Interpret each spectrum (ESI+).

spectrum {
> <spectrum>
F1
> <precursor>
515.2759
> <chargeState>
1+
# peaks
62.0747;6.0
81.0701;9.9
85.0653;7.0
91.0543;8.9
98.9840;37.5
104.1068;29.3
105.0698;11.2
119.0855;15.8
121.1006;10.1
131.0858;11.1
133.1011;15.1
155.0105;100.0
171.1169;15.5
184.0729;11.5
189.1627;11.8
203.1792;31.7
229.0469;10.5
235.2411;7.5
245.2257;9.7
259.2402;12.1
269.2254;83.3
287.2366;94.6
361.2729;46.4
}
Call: Ion formula probably C26H44O8P+. (p = 0.82). tR 6.1 min.
Peak assignments: m/z 81.0701 C6H9+; m/z 85.0653 C5H9O+; m/z 91.0543 C7H7+; m/z 98.9840 H4O4P+; m/z 105.0698 C8H9+; m/z 119.0855 C9H11+; m/z 121.1006 C9H13+; m/z 131.0858 C10H11+; m/z 133.1011 C10H13+; m/z 155.0105 C3H8O5P+; m/z 171.1169 C13H15+; m/z 184.0729 C9H12O4+•; m/z 189.1627 C14H21+; m/z 203.1792 C15H23+; m/z 229.0469 C6H14O7P+; m/z 235.2411 C17H31+; m/z 245.2257 C18H29+; m/z 269.2254 C20H29+; m/z 287.2366 C20H31O+; m/z 361.2729 C23H37O3+

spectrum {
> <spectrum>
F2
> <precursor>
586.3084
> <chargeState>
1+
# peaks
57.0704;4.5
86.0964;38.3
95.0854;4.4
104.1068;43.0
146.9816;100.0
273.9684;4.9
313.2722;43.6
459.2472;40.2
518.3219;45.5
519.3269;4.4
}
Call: Small ions: 104.1068 C5H14NO+, 86.0964 C5H12N+. Often a marker: 104.1068 (choline), 86.0964 (leucine or isoleucine immonium); isomers are possible. tR 6.1 min.

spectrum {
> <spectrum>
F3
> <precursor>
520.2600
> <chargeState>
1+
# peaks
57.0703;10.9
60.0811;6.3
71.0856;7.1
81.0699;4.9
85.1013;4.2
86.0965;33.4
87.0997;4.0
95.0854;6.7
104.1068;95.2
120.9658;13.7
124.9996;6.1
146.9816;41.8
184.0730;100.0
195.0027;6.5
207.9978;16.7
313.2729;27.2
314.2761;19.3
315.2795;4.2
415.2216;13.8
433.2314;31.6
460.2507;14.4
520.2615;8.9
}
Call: Small ions: 104.1068 C5H14NO+, 95.0854 C7H11+, 86.0965 C5H12N+, 71.0856 C5H11+, 60.0811 C3H10N+, 57.0703 C4H9+. Often a marker: 104.1068 (choline); isomers are possible. tR 6.1 min.

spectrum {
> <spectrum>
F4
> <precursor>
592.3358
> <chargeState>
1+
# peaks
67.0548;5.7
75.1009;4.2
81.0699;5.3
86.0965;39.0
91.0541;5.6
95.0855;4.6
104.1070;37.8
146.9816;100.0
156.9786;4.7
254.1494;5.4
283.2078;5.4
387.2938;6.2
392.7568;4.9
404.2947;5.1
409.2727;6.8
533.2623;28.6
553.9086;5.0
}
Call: Probably LPC 22:5, C30H52NO7P, as [M+Na]+. (p = 0.81). tR 6.1 min.
Peak assignments: m/z 67.0548 C5H7+; m/z 81.0699 C6H9+; m/z 86.0965 C5H12N+; m/z 91.0541 C7H7+; m/z 95.0855 C7H11+; m/z 104.1070 C5H14NO+; m/z 146.9816 C2H5NaO4P+; m/z 404.2947 C28H38NO+; m/z 409.2727 C27H37O3+; m/z 533.2623 C27H43NaO7P+ (loss of C3H9N)

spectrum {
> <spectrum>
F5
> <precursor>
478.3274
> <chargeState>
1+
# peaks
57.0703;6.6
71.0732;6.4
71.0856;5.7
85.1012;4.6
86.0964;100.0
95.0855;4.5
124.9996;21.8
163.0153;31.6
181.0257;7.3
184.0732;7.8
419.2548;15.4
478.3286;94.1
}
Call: Probably LPC 16:0, C24H50NO7P, as [M+H-H2O]+. (p = 0.82). tR 6.2 min.
Peak assignments: m/z 57.0703 C4H9+; m/z 71.0856 C5H11+; m/z 85.1012 C6H13+; m/z 86.0964 C5H12N+; m/z 95.0855 C7H11+; m/z 124.9996 C2H6O4P+; m/z 163.0153 C5H8O4P+; m/z 181.0257 C5H10O5P+; m/z 184.0732 C5H15NO4P+; m/z 419.2548 C21H40O6P+ (loss of C3H9N); m/z 478.3286 C24H49NO6P+ (precursor)

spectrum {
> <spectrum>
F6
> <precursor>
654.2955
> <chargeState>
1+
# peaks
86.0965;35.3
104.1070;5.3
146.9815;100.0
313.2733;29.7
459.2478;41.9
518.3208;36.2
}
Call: Small ions: 104.1070 C5H14NO+, 86.0965 C5H12N+. Often a marker: 86.0965 (leucine or isoleucine immonium); isomers are possible. tR 6.1 min.

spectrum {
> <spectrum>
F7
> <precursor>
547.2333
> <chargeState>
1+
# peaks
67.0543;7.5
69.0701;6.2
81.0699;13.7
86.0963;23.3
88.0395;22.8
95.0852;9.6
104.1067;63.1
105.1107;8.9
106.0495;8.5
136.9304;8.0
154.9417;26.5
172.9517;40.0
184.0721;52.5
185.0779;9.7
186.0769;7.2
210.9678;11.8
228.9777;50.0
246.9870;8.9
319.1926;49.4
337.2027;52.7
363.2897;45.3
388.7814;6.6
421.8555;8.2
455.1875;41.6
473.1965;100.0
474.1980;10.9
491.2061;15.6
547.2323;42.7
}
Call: Small ions: 106.0495 C3H8NO3+, 104.1067 C5H14NO+, 95.0852 C7H11+, 88.0395 C3H6NO2+, 86.0963 C5H12N+, 81.0699 C6H9+, 69.0701 C5H9+, 67.0543 C5H7+. Often a marker: 104.1067 (choline); isomers are possible. tR 6.1 min.

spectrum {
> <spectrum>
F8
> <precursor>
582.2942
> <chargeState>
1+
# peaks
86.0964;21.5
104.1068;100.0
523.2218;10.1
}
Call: Probably LPC 20:4, C28H50NO7P, as [M+K]+. A better scan would help confirm this. (p = 0.75). tR 6.1 min.
Peak assignments: m/z 86.0964 C5H12N+; m/z 104.1068 C5H14NO+; m/z 523.2218 C25H41KO7P+ (loss of C3H9N)

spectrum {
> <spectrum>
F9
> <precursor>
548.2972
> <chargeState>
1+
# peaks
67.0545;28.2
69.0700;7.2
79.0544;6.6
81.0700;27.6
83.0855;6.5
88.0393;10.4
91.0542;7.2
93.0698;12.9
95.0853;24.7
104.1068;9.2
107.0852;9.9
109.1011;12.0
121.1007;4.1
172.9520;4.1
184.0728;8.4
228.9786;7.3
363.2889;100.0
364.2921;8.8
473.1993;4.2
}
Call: Tentatively the lipid LPS 20:3 (C26H46NO9P, [M+H]+). (p = 0.57). tR 6.1 min.
Peak assignments: m/z 67.0545 C5H7+; m/z 69.0700 C5H9+; m/z 79.0544 C6H7+; m/z 81.0700 C6H9+; m/z 83.0855 C6H11+; m/z 88.0393 C3H6NO2+; m/z 91.0542 C7H7+; m/z 93.0698 C7H9+; m/z 95.0853 C7H11+; m/z 104.1068 C5H14NO+; m/z 107.0852 C8H11+; m/z 109.1011 C8H13+; m/z 121.1007 C9H13+; m/z 184.0728 C5H15NO4P+; m/z 363.2889 C23H39O3+

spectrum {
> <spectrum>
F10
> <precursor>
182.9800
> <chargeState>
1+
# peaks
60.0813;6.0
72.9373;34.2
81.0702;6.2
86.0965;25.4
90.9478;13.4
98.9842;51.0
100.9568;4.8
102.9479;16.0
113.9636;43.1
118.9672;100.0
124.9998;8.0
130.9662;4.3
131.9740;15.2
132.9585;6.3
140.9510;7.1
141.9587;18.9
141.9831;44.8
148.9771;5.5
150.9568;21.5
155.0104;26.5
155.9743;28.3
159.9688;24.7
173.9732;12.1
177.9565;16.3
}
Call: Likely inorganic or metal-containing ion. (p = 0.80). tR 6.2 min.

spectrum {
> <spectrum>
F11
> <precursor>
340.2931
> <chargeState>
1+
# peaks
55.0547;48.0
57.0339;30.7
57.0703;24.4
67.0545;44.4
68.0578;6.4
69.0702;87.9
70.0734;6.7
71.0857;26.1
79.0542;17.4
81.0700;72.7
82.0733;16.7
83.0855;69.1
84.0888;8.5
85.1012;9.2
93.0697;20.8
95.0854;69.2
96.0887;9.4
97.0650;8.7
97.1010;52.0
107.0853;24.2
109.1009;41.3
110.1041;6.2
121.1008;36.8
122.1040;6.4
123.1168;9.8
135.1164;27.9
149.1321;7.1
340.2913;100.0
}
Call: Small ions: 135.1164 C10H15+, 123.1168 C9H15+, 121.1008 C9H13+, 109.1009 C8H13+, 107.0853 C8H11+, 97.1010 C7H13+, 97.0650 C6H9O+, 95.0854 C7H11+, 93.0697 C7H9+, 85.1012 C6H13+, 83.0855 C6H11+, 81.0700 C6H9+, 79.0542 C6H7+, 71.0857 C5H11+, 69.0702 C5H9+, 67.0545 C5H7+, 57.0703 C4H9+, 57.0339 C3H5O+, 55.0547 C4H7+. tR 6.2 min.

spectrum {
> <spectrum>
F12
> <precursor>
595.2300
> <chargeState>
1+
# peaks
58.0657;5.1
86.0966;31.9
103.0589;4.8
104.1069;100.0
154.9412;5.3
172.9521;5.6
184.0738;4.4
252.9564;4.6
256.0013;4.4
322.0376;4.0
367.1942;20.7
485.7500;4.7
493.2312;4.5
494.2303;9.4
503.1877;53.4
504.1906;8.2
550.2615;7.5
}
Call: Small ions: 104.1069 C5H14NO+, 86.0966 C5H12N+, 58.0657 C3H8N+. Often a marker: 104.1069 (choline); isomers are possible. tR 6.2 min.

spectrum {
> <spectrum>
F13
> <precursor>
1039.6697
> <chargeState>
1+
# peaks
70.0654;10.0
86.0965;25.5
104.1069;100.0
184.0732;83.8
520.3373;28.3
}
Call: Ion formula probably C52H101N2O14P2+. (p = 0.80). tR 6.0 min.
Peak assignments: m/z 70.0654 C4H8N+; m/z 86.0965 C5H12N+; m/z 104.1069 C5H14NO+; m/z 184.0732 C5H15NO4P+

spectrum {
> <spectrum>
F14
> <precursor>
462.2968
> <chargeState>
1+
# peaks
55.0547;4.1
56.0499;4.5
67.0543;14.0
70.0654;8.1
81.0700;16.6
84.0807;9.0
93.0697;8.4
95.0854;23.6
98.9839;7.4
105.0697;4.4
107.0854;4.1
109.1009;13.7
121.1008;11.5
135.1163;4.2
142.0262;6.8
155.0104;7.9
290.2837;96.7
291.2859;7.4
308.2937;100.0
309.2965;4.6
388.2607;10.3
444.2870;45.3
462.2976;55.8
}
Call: Probably LPE O-18:3, C23H44NO6P, as [M+H]+. (p = 0.85). tR 6.2 min.
Peak assignments: m/z 55.0547 C4H7+; m/z 56.0499 C3H6N+; m/z 67.0543 C5H7+; m/z 70.0654 C4H8N+; m/z 81.0700 C6H9+; m/z 84.0807 C5H10N+; m/z 93.0697 C7H9+; m/z 95.0854 C7H11+; m/z 98.9839 H4O4P+; m/z 105.0697 C8H9+; m/z 107.0854 C8H11+; m/z 109.1009 C8H13+; m/z 121.1008 C9H13+; m/z 135.1163 C10H15+; m/z 142.0262 C2H9NO4P+; m/z 155.0104 C3H8O5P+; m/z 290.2837 C20H36N+; m/z 308.2937 C20H38NO+; m/z 388.2607 C20H39NO4P+ (loss of C3H6O2); m/z 444.2870 C23H43NO5P+ (loss of H2O); m/z 462.2976 C23H45NO6P+ (precursor)

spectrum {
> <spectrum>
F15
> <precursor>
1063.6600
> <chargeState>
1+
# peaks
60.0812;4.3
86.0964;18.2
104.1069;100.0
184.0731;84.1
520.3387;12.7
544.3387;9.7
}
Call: Ion formula probably C52H100N2NaO14P2+. The selected precursor is its M+2 isotope peak. (p = 0.80). tR 6.0 min.

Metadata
Organism: Mus musculus
Instrument: Q Exactive
Preparation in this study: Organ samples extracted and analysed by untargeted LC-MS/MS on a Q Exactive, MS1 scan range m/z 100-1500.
Sex: female
Material: lung
Study: ABX 3D Mouse Plates 22-28
Accession: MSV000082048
